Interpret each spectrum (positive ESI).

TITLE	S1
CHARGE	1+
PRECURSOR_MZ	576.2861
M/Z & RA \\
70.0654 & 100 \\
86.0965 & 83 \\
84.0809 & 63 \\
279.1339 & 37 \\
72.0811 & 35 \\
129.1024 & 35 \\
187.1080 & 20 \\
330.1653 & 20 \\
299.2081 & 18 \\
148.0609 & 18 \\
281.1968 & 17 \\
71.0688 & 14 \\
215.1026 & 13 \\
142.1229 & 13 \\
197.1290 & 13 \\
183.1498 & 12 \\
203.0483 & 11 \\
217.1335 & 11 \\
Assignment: Small ions: 148.0609 C5H10NO4+, 142.1229 C8H16NO+, 129.1024 C6H13N2O+, 86.0965 C5H12N+, 84.0809 C5H10N+, 72.0811 C4H10N+, 70.0654 C4H8N+. Possible markers: 86.0965 (leucine or isoleucine immonium), 84.0809 (lysine or pipecolate immonium), 70.0654 (proline immonium). No confident formula. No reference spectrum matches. RT 1.6 min.

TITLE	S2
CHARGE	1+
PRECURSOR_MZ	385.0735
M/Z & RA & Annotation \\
192.0328 & 100 & C6H10NO4S+ \\
252.0727 & 56 & C9H18NO3S2+ \\
70.0654 & 23 & C4H8N+ \\
194.0485 & 15 & C6H12NO4S+ \\
86.0965 & 11 & C5H12N+ \\
74.0062 & 9 & C2H4NS+ \\
253.0768 & 9 &  \\
286.1508 & 9 &  \\
72.0811 & 7 & C4H10N+ \\
120.0115 & 6 & C3H6NO2S+ \\
162.0774 & 6 &  \\
129.1025 & 6 & C6H13N2O+ \\
193.0369 & 6 &  \\
84.0809 & 5 & C5H10N+ \\
234.0624 & 5 & C9H16NO2S2+ \\
136.0622 & 5 &  \\
313.0527 & 4 & C9H17N2O6S2+ \\
122.0273 & 4 & C3H8NO2S+ \\
Assignment: Ion C12H21N2O8S2+, likely [M+H]+ of C12H20N2O8S2; structure open. Class: Carboxylic acids and derivatives. RT 0.7 min.
Ranked candidates for C12H20N2O8S2 [M+H]+: CC(O)C(=O)NC(CSSCC(NC(=O)C(C)O)C(=O)O)C(=O)O (in silico) (0.15) | none of these (0.85)

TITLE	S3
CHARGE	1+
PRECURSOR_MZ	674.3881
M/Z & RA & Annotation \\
70.0654 & 100 & C4H8N+ \\
244.1292 & 75 & C10H18N3O4+ \\
233.1285 & 42 & C13H17N2O2+ \\
84.0809 & 40 & C5H10N+ \\
147.0767 & 28 & C5H11N2O3+ \\
261.1234 & 23 & C14H17N2O3+ \\
129.1025 & 14 & C6H13N2O+ \\
86.0965 & 13 & C5H12N+ \\
116.0708 & 12 & C5H10NO2+ \\
136.0761 & 11 & C8H10NO+ \\
72.0811 & 9 & C4H10N+ \\
234.1323 & 7 &  \\
183.1497 & 7 & C10H19N2O+ \\
245.1331 & 6 &  \\
227.1025 & 6 & C10H15N2O4+ \\
143.1182 & 6 & C7H15N2O+ \\
130.0501 & 5 & C5H8NO3+ \\
281.1967 & 4 &  \\
Assignment: Ion C33H52N7O8+, likely [M+H]+ of C33H51N7O8; structure open. RT 2.2 min.
Ranked candidates for C33H51N7O8 [M+H]+: CC(NC(=O)C(N)CCCCN)C(=O)NC(C(=O)N1CCCC1C(=O)NC(Cc1ccc(O)cc1)C(=O)N1CCCC1C(=O)O)C(C)C (in silico) (0.13) | none of these (0.87)

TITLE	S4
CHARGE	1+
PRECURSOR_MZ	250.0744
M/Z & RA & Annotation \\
104.0529 & 100 & C4H10NS+ \\
84.0809 & 74 & C5H10N+ \\
86.0965 & 60 & C5H12N+ \\
133.0321 & 40 & C5H9O2S+ (*C(CCSC)C(=O)O) \\
129.1025 & 39 &  \\
56.0500 & 37 & C3H6N+ \\
101.0234 & 30 & C4H5O3+ (*C(=O)CCC(=O)O) \\
150.0585 & 27 & C5H12NO2S+ (*NC(CCSC)C(=O)O) \\
184.0609 & 25 & C8H10NO4+ \\
61.0110 & 23 & C2H5S+ \\
70.0654 & 21 & C4H8N+ \\
120.0810 & 20 & C8H10N+ \\
202.0712 & 19 & C8H12NO5+ \\
72.0811 & 15 & C4H10N+ \\
102.0551 & 11 & C4H8NO2+ \\
204.0689 & 10 & C8H14NO3S+ \\
156.0656 & 9 & C7H10NO3+ \\
110.0714 & 7 &  \\
Assignment: [M+H]+ of C9H15NO5S, probably N-succinyl methionine, CSCCC(NC(=O)CCC(=O)O)C(=O)O. Class: Carboxylic acids and derivatives. RT 1.4 min.
Ranked candidates for C9H15NO5S [M+H]+: N-succinyl methionine, CSCCC(NC(=O)CCC(=O)O)C(=O)O (0.71) | none of these (0.29)

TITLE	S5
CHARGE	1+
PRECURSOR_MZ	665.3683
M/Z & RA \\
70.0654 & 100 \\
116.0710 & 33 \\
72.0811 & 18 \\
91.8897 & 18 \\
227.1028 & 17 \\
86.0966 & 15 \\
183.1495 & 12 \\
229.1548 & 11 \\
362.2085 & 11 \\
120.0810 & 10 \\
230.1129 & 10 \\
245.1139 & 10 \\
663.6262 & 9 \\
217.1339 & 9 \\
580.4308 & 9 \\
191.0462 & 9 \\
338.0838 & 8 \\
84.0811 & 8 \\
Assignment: Small ions: 120.0810 C8H10N+, 116.0710 C5H10NO2+, 86.0966 C5H12N+, 84.0811 C5H10N+, 72.0811 C4H10N+, 70.0654 C4H8N+. Possible markers: 70.0654 (proline immonium). No confident formula. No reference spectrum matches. RT 3.3 min.

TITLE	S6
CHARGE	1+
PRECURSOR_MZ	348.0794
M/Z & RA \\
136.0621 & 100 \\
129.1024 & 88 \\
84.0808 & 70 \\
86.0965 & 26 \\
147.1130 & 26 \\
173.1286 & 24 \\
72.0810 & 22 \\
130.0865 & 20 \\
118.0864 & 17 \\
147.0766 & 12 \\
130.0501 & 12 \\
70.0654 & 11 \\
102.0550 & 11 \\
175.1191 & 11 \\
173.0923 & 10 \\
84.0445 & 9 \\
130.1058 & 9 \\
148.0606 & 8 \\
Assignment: Small ions: 173.0923 C7H13N2O3+, 148.0606 C5H10NO4+, 147.1130 C6H15N2O2+, 147.0766 C5H11N2O3+, 136.0621 C5H6N5+, 130.0865 C6H12NO2+, 130.0501 C5H8NO3+, 129.1024 C6H13N2O+, 118.0864 C5H12NO2+, 102.0550 C4H8NO2+, 86.0965 C5H12N+, 84.0808 C5H10N+, 84.0445 C4H6NO+, 72.0810 C4H10N+, 70.0654 C4H8N+. Possible markers: 136.0621 (protonated adenine), 86.0965 (leucine or isoleucine immonium), 84.0808 (lysine or pipecolate immonium). Ranked ion formulas (unconfirmed): C11H18N5O4S2+, score 0.11; C10H14N5O9+, score 0.10. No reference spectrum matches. RT 0.2 min.

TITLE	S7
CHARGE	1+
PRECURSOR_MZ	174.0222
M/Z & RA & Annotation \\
86.0060 & 100 & C3H4NS+ \\
128.0167 & 90 & C5H6NOS+ \\
174.0222 & 52 & C6H8NO3S+ precursor \\
132.0117 & 45 & C4H6NO2S+ \\
70.0654 & 6 & C4H8N+ \\
116.0709 & 5 &  \\
60.0560 & 5 &  \\
Assignment: Ion C6H8NO3S+, likely [M+H]+ of C6H7NO3S; structure open. RT 1.2 min.
Ranked candidates for C6H7NO3S [M+H]+: CC(=O)C1=NC(C(=O)O)CS1 (in silico) (0.21) | 7-oxo-4-thia-1-azabicyclo[3.2.0]heptane-2-carboxylic acid, O=C(O)C1CSC2CC(=O)N21 (0.07) | none of these (0.72)

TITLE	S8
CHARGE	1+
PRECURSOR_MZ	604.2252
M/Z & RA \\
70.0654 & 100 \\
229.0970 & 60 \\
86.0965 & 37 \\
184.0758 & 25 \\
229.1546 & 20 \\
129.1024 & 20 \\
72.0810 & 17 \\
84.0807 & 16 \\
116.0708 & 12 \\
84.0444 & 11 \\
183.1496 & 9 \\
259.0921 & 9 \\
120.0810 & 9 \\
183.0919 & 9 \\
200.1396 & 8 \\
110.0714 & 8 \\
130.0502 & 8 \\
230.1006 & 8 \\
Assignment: Small ions: 130.0502 C5H8NO3+, 129.1024 C6H13N2O+, 120.0810 C8H10N+, 116.0708 C5H10NO2+, 110.0714 C5H8N3+, 86.0965 C5H12N+, 84.0807 C5H10N+, 84.0444 C4H6NO+, 72.0810 C4H10N+, 70.0654 C4H8N+. Possible markers: 84.0807 (lysine or pipecolate immonium), 70.0654 (proline immonium). No confident formula. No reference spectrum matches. RT 2.7 min.

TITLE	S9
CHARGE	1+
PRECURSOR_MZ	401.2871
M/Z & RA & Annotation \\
86.0965 & 100 & C5H12N+ \\
70.0654 & 73 & C4H8N+ \\
401.2870 & 65 & C18H37N6O4+ precursor \\
288.2031 & 61 & C12H26N5O3+ \\
272.1353 & 39 & C10H18N5O4+ \\
129.1025 & 36 & C6H13N2O+ \\
72.0811 & 35 & C4H10N+ \\
84.0809 & 24 & C5H10N+ \\
253.1659 & 19 & C12H21N4O2+ \\
175.1192 & 17 & C6H15N4O2+ \\
132.1021 & 15 & C6H14NO2+ \\
271.1766 & 12 & C12H23N4O3+ \\
116.0708 & 11 & C5H10NO2+ \\
110.0714 & 11 & C5H8N3+ \\
115.0867 & 10 & C5H11N2O+ \\
143.1182 & 9 & C7H15N2O+ \\
112.0871 & 9 & C5H10N3+ \\
201.1237 & 9 & C9H17N2O3+ \\
Assignment: Tentatively Ile-Arg-Leu, CCC(C)C(N)C(=O)NC(CCCN=C(N)N)C(=O)NC(CC(C)C)C(=O)O or a related isomer (C18H36N6O4, [M+H]+). Class: Polypeptides. RT 2.3 min.

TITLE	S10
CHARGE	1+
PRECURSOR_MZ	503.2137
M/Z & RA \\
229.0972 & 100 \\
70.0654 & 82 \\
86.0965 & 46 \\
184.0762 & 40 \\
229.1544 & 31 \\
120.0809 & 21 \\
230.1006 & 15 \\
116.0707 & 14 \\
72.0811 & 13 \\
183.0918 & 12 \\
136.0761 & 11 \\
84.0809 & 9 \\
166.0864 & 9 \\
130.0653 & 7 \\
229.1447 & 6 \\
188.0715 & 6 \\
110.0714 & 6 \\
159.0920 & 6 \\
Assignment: Small ions: 159.0920 C10H11N2+, 136.0761 C8H10NO+, 130.0653 C9H8N+, 120.0809 C8H10N+, 116.0707 C5H10NO2+, 110.0714 C5H8N3+, 86.0965 C5H12N+, 84.0809 C5H10N+, 72.0811 C4H10N+, 70.0654 C4H8N+. Possible markers: 120.0809 (phenylalanine immonium), 70.0654 (proline immonium). Ranked ion formulas (unconfirmed): C24H31N4O8+, score 0.25. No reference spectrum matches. RT 3.1 min.

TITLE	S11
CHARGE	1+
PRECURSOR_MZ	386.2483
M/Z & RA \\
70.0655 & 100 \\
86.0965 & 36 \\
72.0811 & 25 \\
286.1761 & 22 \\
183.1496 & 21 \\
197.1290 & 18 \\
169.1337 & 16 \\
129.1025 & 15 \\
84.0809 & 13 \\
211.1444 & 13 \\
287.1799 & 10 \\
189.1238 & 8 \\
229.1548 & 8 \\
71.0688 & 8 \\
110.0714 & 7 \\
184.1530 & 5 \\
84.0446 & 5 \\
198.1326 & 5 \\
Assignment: Small ions: 169.1337 C9H17N2O+, 129.1025 C6H13N2O+, 110.0714 C5H8N3+, 86.0965 C5H12N+, 84.0809 C5H10N+, 72.0811 C4H10N+, 70.0655 C4H8N+. Possible markers: 86.0965 (leucine or isoleucine immonium), 70.0655 (proline immonium). Ranked ion formulas (unconfirmed): C27H32NO+, score 0.29. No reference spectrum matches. RT 2.1 min.

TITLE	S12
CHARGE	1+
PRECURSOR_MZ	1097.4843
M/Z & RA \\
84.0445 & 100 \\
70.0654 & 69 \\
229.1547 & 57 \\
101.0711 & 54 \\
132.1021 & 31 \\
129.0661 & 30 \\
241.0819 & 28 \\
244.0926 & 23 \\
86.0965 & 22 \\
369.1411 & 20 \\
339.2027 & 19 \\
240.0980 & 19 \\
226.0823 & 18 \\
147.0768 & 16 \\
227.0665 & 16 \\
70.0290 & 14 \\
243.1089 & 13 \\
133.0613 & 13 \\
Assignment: Small ions: 147.0768 C5H11N2O3+, 132.1021 C6H14NO2+, 129.0661 C5H9N2O2+, 101.0711 C4H9N2O+, 86.0965 C5H12N+, 84.0445 C4H6NO+, 70.0654 C4H8N+, 70.0290 C3H4NO+. Possible markers: 86.0965 (leucine or isoleucine immonium), 84.0445 (glutamate or glutamine fragment), 70.0654 (proline immonium). No confident formula. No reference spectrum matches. RT 2.4 min.

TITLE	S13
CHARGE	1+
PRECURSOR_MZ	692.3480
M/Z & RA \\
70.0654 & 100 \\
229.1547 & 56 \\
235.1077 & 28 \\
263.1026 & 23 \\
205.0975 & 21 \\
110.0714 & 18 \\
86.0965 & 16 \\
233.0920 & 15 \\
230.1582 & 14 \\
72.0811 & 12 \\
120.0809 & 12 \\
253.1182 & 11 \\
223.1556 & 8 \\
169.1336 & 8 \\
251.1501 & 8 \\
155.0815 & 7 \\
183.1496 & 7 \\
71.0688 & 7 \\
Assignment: Small ions: 169.1336 C9H17N2O+, 155.0815 C7H11N2O2+, 120.0809 C8H10N+, 110.0714 C5H8N3+, 86.0965 C5H12N+, 72.0811 C4H10N+, 70.0654 C4H8N+. Possible markers: 110.0714 (histidine immonium), 86.0965 (leucine or isoleucine immonium), 70.0654 (proline immonium). No confident formula. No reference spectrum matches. RT 3.0 min.

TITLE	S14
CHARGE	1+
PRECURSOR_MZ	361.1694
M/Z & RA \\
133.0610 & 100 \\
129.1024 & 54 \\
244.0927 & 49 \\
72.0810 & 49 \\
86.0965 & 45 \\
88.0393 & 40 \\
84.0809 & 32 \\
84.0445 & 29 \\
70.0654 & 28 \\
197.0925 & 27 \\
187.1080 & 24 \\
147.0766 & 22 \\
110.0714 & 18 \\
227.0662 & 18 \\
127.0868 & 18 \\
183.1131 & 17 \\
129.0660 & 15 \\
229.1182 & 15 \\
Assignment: Small ions: 147.0766 C5H11N2O3+, 129.1024 C6H13N2O+, 129.0660 C5H9N2O2+, 127.0868 C6H11N2O+, 110.0714 C5H8N3+, 88.0393 C3H6NO2+, 86.0965 C5H12N+, 84.0809 C5H10N+, 84.0445 C4H6NO+, 72.0810 C4H10N+, 70.0654 C4H8N+. Possible markers: 110.0714 (histidine immonium), 84.0809 (lysine or pipecolate immonium), 84.0445 (glutamate or glutamine fragment). Ranked ion formulas (unconfirmed): C12H26N4NaO7+, score 0.30. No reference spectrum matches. RT 0.4 min.

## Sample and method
The study covers: Bacteroides vulgatus ATCC 8482, Bacteroides uniformis, Bacteroides salanitronis DSM 18170, Bacteroides massiliensis
MS platform: Q Exactive
Preparation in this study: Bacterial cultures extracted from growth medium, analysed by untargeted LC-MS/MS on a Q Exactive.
Time: 0 h
Treatment: no bile acids (control)
Material: bacterial culture
Strain: G010509575 | Faecalibacterium Prausnitzii ATCC 27768
Study: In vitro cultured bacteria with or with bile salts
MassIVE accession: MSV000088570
